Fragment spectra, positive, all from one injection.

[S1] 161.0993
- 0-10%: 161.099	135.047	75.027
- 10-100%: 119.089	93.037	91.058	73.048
Unknown. Elutes at 12 s.

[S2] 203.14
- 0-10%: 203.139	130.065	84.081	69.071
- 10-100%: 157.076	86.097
Small ions: 130.065 C9H8N+, 86.097 C5H12N+. Elutes at 24 s.

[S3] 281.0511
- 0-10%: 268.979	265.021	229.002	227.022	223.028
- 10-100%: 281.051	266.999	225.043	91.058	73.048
Likely siloxane background ion. Estimated probability 0.95. Elutes at 11 s.

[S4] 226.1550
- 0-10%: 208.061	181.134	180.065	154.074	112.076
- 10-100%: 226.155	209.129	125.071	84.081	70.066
Small ions: 125.071 C6H9N2O+. Elutes at 20 s.

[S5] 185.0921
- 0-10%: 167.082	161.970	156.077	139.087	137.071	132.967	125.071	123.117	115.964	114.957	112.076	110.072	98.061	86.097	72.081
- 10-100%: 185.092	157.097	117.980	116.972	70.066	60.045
Small ions: 157.097 C7H13N2O2+, 156.077 C6H10N3O2+, 125.071 C6H9N2O+. Elutes at 21 s.

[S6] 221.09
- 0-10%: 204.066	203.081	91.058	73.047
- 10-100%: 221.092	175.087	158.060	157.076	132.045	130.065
No annotation. Elutes at 17 s.

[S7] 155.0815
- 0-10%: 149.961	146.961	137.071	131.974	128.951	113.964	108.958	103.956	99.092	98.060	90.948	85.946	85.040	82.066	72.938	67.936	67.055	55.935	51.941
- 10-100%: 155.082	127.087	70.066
Small ions: 127.087 C6H11N2O+, 99.092 C5H11N2+. Elutes at 21 s.

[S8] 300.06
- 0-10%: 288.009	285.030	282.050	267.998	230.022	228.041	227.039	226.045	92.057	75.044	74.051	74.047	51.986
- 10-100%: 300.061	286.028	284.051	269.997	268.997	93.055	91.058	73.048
Small ions: 93.055 C3H9O3+, 75.044 C3H7O2+. Elutes at 12 s.

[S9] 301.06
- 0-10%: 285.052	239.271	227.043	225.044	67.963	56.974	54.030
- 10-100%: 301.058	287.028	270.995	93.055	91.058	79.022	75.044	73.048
Likely inorganic or metal-containing ion. A better scan would help confirm this. Estimated probability 0.78. Elutes at 11 s.

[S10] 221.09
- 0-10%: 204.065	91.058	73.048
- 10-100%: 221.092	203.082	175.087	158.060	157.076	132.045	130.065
Unknown. Elutes at 21 s.

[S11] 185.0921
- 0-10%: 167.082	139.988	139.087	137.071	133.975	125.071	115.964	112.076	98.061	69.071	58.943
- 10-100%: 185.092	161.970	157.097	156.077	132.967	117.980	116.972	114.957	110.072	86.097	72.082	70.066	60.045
Small ions: 157.097 C7H13N2O2+, 156.077 C6H10N3O2+, 86.097 C5H12N+. Elutes at 23 s.

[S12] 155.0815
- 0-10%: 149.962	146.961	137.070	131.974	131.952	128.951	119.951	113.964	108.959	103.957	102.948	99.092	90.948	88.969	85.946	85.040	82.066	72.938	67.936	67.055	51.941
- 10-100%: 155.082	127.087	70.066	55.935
Small ions: 127.087 C6H11N2O+, 99.092 C5H11N2+. Elutes at 23 s.

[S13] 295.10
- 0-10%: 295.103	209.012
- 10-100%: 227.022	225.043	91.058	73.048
Likely siloxane background ion. Estimated probability 0.95. Elutes at 12 s.

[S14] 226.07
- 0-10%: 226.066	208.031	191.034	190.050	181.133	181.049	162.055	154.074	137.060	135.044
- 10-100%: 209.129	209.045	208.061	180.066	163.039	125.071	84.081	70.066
Unassigned. Elutes at 17 s.

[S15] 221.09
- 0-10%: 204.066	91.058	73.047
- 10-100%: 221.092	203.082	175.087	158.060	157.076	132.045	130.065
No annotation. Elutes at 23 s.

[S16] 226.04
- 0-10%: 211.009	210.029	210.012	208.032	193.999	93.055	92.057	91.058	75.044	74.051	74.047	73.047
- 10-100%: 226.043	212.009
Small ions: 93.055 C3H9O3+, 75.044 C3H7O2+. Elutes at 13 s.

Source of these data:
Species: Penicillium brevicompactum
Mass spectrometer: Q Exactive Plus
Study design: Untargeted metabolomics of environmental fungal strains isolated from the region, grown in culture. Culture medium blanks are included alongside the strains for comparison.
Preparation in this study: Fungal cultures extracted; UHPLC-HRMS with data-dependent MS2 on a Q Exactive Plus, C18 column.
Method: UHPLC-HRMS ddMS2 C18 Q Exactive Plus
Dataset: environmental fungi dataset 01
